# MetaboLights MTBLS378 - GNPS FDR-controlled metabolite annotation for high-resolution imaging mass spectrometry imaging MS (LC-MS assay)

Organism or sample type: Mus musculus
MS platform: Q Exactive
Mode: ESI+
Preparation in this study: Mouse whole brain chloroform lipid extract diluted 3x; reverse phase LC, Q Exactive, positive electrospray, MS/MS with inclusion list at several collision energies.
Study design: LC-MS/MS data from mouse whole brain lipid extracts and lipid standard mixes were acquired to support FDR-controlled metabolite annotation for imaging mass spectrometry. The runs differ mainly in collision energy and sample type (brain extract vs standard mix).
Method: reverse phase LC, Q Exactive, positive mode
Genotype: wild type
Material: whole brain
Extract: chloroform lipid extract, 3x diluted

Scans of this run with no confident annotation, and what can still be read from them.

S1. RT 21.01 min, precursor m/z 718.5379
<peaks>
"57.0708","40" C4H9+
"67.0551","39"
"69.0707","60" C5H9+
"71.0863","31"
"81.0705","62" C6H9+
"83.0861","58" C6H11+
"93.0704","21"
"95.0860","67" C7H11+
"97.1016","46" C7H13+
"107.0858","21"
"109.1015","39"
"121.1014","39"
"135.1168","34"
"282.2791","999" C18H36NO+
"287.2368","38"
"339.2892","467"
"361.2737","22"
"397.3676","119" C25H49O3+
"603.5345","117"
"701.6101","28"
</peaks>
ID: Tentatively CCCCCCCCC=CCCCCCCCC(=O)OCC(O)COP(=O)(O)OCCNC(=O)CCCCCCCCCCCCCCC or a related isomer (C39H76NO8P, [M+H]+).
Chance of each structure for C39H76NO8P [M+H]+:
CCCCCCCCC=CCCCCCCCC(=O)OCC(O)COP(=O)(O)OCCNC(=O)CCCCCCCCCCCCCCC: 37%
LPE-N (FA)34:1|LPE-N (FA 18:0)16:1, CCCCCCC=CCCCCCCCC(=O)OCC(O)COP(=O)(O)OCCNC(=O)CCCCCCCCCCCCCCCCC: 3%
something else: 60%

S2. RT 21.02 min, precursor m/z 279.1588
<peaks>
"57.0708","172" C4H9+
"70.9701","23"
"70.9735","162"
"149.0235","999" C8H5O3+ (loss of C8H18O)
</peaks>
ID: Tentatively Dibutyl phthalate, CCCCOC(=O)c1ccccc1C(=O)OCCCC or a related isomer (C16H22O4, [M+H]+).
Chance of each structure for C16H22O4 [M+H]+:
Dibutyl phthalate, CCCCOC(=O)c1ccccc1C(=O)OCCCC: 54%
Diisobutyl phthalate, CC(C)COC(=O)c1ccccc1C(=O)OCC(C)C: 11%
something else: 35%

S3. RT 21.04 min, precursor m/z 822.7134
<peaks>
"67.0543","27"
"81.0705","30"
"82.0658","26"
"95.0860","38"
"252.2684","121"
"264.2686","999" C18H34N+
"280.2997","50"
"282.2791","92" C18H36NO+
"292.2997","459"
"310.3105","41" C20H40NO+
"822.7223","772" C50H96NO7+ (precursor)
</peaks>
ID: Tentatively the lipid HexCer 44:1;O2 (C50H97NO8, [M+H-H2O]+).

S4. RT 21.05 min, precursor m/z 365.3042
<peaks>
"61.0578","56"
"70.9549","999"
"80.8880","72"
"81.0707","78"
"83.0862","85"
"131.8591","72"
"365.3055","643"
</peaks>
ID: Tentative composition C23H41O3+. Much of the strong signal is not assigned to this ion.

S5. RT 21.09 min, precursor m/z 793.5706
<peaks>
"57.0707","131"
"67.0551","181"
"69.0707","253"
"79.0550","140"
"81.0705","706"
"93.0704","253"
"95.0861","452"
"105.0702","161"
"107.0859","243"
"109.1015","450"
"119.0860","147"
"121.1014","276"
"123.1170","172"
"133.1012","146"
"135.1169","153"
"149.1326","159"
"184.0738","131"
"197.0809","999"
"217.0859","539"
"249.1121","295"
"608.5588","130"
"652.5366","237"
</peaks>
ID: Small ions: 149.1326 C11H17+, 135.1169 C10H15+, 133.1012 C10H13+, 123.1170 C9H15+, 121.1014 C9H13+, 119.0860 C9H11+, 109.1015 C8H13+, 107.0859 C8H11+, 105.0702 C8H9+, 95.0861 C7H11+, 93.0704 C7H9+, 81.0705 C6H9+, 79.0550 C6H7+, 69.0707 C5H9+, 67.0551 C5H7+, 57.0707 C4H9+. No confident formula. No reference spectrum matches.

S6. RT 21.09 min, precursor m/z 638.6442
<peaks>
"55.0551","20" C4H7+
"57.0708","38" C4H9+
"60.0453","152" C2H6NO+
"67.0551","58" C5H7+
"69.0707","45" C5H9+
"70.0659","32" C4H8N+
"71.0863","28" C5H11+
"81.0705","86" C6H9+
"83.0861","52" C6H11+
"85.1018","20" C6H13+
"95.0860","102" C7H11+
"97.1017","45" C7H13+
"109.1015","55" C8H13+
"111.1171","17" C8H15+
"123.1170","22" C9H15+
"254.2844","28" C17H36N+
"266.2841","202"
"284.2946","290"
"354.3729","228"
"602.6241","24" C41H80NO+ (loss of 2 H2O)
"620.6344","199" C41H82NO2+ (loss of H2O)
"638.6448","999" C41H84NO3+ (precursor)
</peaks>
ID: Ion formula C41H84NO3+; adduct and structure open.

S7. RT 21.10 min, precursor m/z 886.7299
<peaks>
"67.0550","57" C5H7+
"69.0707","97" C5H9+
"71.0863","130" C5H11+
"81.0705","125" C6H9+
"83.0862","143" C6H11+
"85.1018","98" C6H13+
"95.0860","178" C7H11+
"97.1017","131" C7H13+
"109.1015","109" C8H13+
"111.1171","50" C8H15+
"121.1014","24"
"123.1170","56" C9H15+
"137.1325","24"
"184.0733","148"
"257.2473","26"
"264.2680","26"
"313.2736","999"
"377.3777","30"
"451.4144","644"
"689.6441","492" C45H85O4+ (loss of C6H16NO4P)
"707.6544","215"
"886.7306","131" C51H101NO8P+ (precursor)
</peaks>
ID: Tentative composition C51H101NO8P+. This scan alone may not settle the call.

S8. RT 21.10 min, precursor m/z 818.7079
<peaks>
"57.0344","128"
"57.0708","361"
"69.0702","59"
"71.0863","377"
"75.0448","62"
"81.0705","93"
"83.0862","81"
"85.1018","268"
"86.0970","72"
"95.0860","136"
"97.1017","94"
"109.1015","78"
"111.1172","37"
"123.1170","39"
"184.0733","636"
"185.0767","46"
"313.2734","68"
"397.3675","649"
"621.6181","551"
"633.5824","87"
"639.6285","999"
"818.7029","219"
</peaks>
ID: Small ions: 109.1015 C8H13+, 97.1017 C7H13+, 95.0860 C7H11+, 86.0970 C5H12N+, 85.1018 C6H13+, 83.0862 C6H11+, 81.0705 C6H9+, 75.0448 C3H7O2+, 71.0863 C5H11+, 69.0702 C5H9+, 57.0708 C4H9+, 57.0344 C3H5O+. No confident formula. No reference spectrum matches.

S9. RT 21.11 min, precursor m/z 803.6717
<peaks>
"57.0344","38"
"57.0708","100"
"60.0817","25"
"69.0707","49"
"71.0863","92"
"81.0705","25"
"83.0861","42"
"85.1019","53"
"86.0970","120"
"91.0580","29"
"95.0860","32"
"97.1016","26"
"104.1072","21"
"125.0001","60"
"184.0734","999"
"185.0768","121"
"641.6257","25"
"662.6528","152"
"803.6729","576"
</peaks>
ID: Small ions: 86.0970 C5H12N+, 85.1019 C6H13+, 71.0863 C5H11+, 57.0708 C4H9+. No confident formula. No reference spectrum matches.

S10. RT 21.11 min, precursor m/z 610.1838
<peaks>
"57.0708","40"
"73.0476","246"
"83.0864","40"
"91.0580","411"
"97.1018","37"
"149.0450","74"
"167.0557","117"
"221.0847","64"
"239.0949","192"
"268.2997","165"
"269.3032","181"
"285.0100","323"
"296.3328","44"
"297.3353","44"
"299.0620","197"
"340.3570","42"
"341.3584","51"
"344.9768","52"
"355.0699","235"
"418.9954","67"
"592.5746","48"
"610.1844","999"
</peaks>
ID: Likely siloxane background ion.

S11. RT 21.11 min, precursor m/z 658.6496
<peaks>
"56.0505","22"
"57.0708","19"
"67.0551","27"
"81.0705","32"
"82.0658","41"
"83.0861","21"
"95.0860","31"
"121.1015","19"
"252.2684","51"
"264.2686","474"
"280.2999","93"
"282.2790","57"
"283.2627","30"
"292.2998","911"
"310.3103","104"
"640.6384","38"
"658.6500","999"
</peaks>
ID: Ion formula C44H84NO2+; adduct and structure open.

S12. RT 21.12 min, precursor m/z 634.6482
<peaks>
"55.0551","36" C4H7+
"57.0709","65" C4H9+
"67.0551","32" C5H7+
"69.0707","108" C5H9+
"71.0863","63" C5H11+
"81.0706","64" C6H9+
"83.0862","89" C6H11+
"95.0861","74" C7H11+
"97.1016","81" C7H13+
"109.1014","44" C8H13+
"252.2682","31"
"253.2722","35"
"264.2686","236" C18H34N+
"265.2721","285"
"266.2753","105"
"268.2999","367" C18H38N+
"282.2796","32" C18H36NO+
"283.2830","33"
"293.3040","45"
"296.3313","62" C20H42N+
"616.6357","50"
"634.6537","999" C42H84NO2+ (precursor)
</peaks>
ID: C42H84NO2+; most likely C42H83NO2 as [M+H]+. No structure assigned.
Chance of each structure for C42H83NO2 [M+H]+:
N-[(2S,3R)-3-hydroxyoctadecan-2-yl]tetracos-15-enamide, CCCCCCCCC=CCCCCCCCCCCCCCC(=O)NC(C)C(O)CCCCCCCCCCCCCCC: 15%
CCCCCCCCC=CCCCCCCCCCCCCCC(=O)NCCCCCCCCCCCCCCCCCCO (in silico): 7%
something else: 78%

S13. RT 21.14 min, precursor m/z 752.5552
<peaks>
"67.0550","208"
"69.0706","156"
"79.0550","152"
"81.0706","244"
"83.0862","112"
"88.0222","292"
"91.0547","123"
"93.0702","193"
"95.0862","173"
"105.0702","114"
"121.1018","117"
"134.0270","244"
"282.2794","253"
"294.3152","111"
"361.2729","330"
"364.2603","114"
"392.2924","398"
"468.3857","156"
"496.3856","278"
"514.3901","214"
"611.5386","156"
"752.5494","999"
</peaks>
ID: Losses from the precursor: C2H8NO4P to 611.5386. Small ions: 121.1018 C9H13+, 105.0702 C8H9+, 95.0862 C7H11+, 93.0702 C7H9+, 91.0547 C7H7+, 83.0862 C6H11+, 81.0706 C6H9+, 79.0550 C6H7+, 69.0706 C5H9+, 67.0550 C5H7+. Often a marker: 91.0547 (benzyl or tropylium); isomers are possible. No confident formula. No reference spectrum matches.

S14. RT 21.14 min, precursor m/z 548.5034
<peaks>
"57.0708","78" C4H9+
"67.0550","25"
"69.0707","28"
"71.0864","49" C5H11+
"79.0550","24"
"83.0863","24"
"85.1019","43" C6H13+
"93.0706","25"
"107.0495","999" C7H7O+
"121.0651","26"
"149.0598","439" C9H9O2+
"163.1117","119" C11H15O+
"167.0704","56" C9H11O3+
"205.1225","25"
"219.1749","29"
"264.2686","184" C18H34N+
"308.2945","51"
"419.3520","230" C27H47O3+ (loss of C8H19N)
"475.4146","728" C31H55O3+ (loss of C4H11N)
"530.5278","40"
"531.4770","37"
</peaks>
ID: Likely Irganox 1076, CCCCCCCCCCCCCCCCCCOC(=O)CCc1cc(C(C)(C)C)c(O)c(C(C)(C)C)c1 or a close isomer (C35H62O3, [M+NH4]+).
Chance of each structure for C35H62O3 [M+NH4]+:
Irganox 1076, CCCCCCCCCCCCCCCCCCOC(=O)CCc1cc(C(C)(C)C)c(O)c(C(C)(C)C)c1: 22%
octadecyl 3-(2,3-ditert-butyl-4-hydroxyphenyl)propanoate, CCCCCCCCCCCCCCCCCCOC(=O)CCc1ccc(O)c(C(C)(C)C)c1C(C)(C)C: 4%
something else: 74%

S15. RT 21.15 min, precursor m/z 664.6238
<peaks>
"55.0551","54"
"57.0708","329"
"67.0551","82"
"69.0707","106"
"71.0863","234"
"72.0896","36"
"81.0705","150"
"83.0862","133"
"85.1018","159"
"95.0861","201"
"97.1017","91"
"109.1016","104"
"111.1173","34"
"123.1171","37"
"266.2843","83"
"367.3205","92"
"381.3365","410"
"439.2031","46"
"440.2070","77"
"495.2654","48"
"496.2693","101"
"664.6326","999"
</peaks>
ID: Small ions: 123.1171 C9H15+, 111.1173 C8H15+, 109.1016 C8H13+, 97.1017 C7H13+, 95.0861 C7H11+, 85.1018 C6H13+, 83.0862 C6H11+, 81.0705 C6H9+, 71.0863 C5H11+, 69.0707 C5H9+, 67.0551 C5H7+. No confident formula. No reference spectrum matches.

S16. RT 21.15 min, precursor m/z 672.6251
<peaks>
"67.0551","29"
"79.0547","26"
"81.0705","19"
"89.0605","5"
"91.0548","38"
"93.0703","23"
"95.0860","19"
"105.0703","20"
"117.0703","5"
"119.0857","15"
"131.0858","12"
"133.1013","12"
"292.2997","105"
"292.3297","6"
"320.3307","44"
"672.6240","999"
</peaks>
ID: Small ions: 133.1013 C10H13+, 131.0858 C10H11+, 119.0857 C9H11+, 117.0703 C9H9+, 105.0703 C8H9+, 95.0860 C7H11+, 93.0703 C7H9+, 91.0548 C7H7+, 81.0705 C6H9+, 79.0547 C6H7+, 67.0551 C5H7+. Often a marker: 91.0548 (benzyl or tropylium); isomers are possible. No confident formula. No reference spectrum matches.

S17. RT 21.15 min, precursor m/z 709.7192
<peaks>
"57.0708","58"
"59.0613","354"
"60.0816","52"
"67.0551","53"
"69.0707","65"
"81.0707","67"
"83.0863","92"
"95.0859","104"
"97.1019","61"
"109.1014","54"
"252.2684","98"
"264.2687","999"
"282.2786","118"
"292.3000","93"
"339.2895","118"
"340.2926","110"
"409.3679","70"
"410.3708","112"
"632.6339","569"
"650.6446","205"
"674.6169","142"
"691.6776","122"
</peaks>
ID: Small ions: 109.1014 C8H13+, 97.1019 C7H13+, 95.0859 C7H11+, 83.0863 C6H11+, 81.0707 C6H9+, 69.0707 C5H9+, 67.0551 C5H7+, 60.0816 C3H10N+, 59.0613 C2H7N2+, 57.0708 C4H9+. No confident formula. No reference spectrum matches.

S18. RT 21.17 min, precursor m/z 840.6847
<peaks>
"67.0551","205" C5H7+
"69.0707","134" C5H9+
"71.0863","185" C5H11+
"79.0549","109" C6H7+
"81.0706","279" C6H9+
"83.0862","162" C6H11+
"85.1019","118" C6H13+
"91.0548","144" C7H7+
"93.0705","122" C7H9+
"95.0861","324" C7H11+
"97.1017","131" C7H13+
"105.0704","94" C8H9+
"109.1016","154" C8H13+
"184.0733","192"
"252.2688","116" C17H34N+
"264.2687","999" C18H34N+
"282.2790","116"
"292.2999","130" C20H38N+
"655.5661","990"
"660.6649","166"
"822.7173","461"
"840.6846","490" C49H95NO7P+ (precursor)
</peaks>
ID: Tentative composition C49H95NO7P+.

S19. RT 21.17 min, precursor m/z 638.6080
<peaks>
"57.0709","239" C4H9+
"60.0454","237"
"67.0552","223" C5H7+
"69.0709","242" C5H9+
"81.0707","293" C6H9+
"83.0863","312" C6H11+
"95.0861","496" C7H11+
"97.1021","296" C7H13+
"109.1023","235" C8H13+
"254.2852","432" C17H36N+
"264.2714","198"
"266.2838","382"
"268.3018","248" C18H38N+
"284.2952","578" C18H38NO+
"337.0255","168"
"339.2901","452" C21H39O3+
"353.3064","551" C22H41O3+
"354.3719","381"
"355.3220","206" C22H43O3+
"367.3216","999" C23H43O3+
"603.5325","179"
"620.6375","402"
</peaks>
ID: Tentative composition C40H80NO4+.

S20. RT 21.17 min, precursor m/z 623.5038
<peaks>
"55.0552","67" C4H7+
"57.0708","108" C4H9+
"67.0550","187" C5H7+
"69.0708","120" C5H9+
"71.0864","82" C5H11+
"79.0550","115" C6H7+
"81.0706","237" C6H9+
"83.0862","88" C6H11+
"85.1019","66" C6H13+
"91.0548","125" C7H7+
"93.0704","108" C7H9+
"95.0861","238" C7H11+
"97.1020","48" C7H13+
"105.0704","70" C8H9+
"107.0862","52" C8H11+
"109.1013","84" C8H13+
"119.0857","98" C9H11+
"133.1016","53" C10H13+
"337.2744","50" C21H37O3+
"381.3358","106"
"605.5893","217"
"623.5037","999" C41H67O4+ (precursor)
</peaks>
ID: Tentative composition C41H67O4+.

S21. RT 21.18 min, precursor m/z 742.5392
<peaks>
"57.0706","35"
"67.0550","43" C5H7+
"71.0863","23"
"73.0476","63"
"81.0705","73" C6H9+
"91.0582","152"
"95.0862","80" C7H11+
"109.1017","20"
"133.1014","20"
"155.0105","20"
"282.2793","999" C18H36NO+
"287.2374","35"
"306.2793","49" C20H36NO+
"341.3062","35"
"359.0284","21"
"363.2892","397"
"400.9857","22"
"418.9949","71"
"460.9516","64"
"627.5338","152"
"654.8947","96"
"742.5471","22" C41H77NO8P+ (precursor)
</peaks>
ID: Tentative composition C41H77NO8P+.

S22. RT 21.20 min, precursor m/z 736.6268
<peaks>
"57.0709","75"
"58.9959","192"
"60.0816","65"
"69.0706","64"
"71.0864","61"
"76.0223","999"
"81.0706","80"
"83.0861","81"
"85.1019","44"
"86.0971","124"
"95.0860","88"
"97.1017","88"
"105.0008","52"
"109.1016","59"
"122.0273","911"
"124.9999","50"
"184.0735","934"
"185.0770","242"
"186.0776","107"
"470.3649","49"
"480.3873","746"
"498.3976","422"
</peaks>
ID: Small ions: 109.1016 C8H13+, 97.1017 C7H13+, 95.0860 C7H11+, 86.0971 C5H12N+, 83.0861 C6H11+, 81.0706 C6H9+, 71.0864 C5H11+, 69.0706 C5H9+, 60.0816 C3H10N+. No confident formula. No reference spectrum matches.
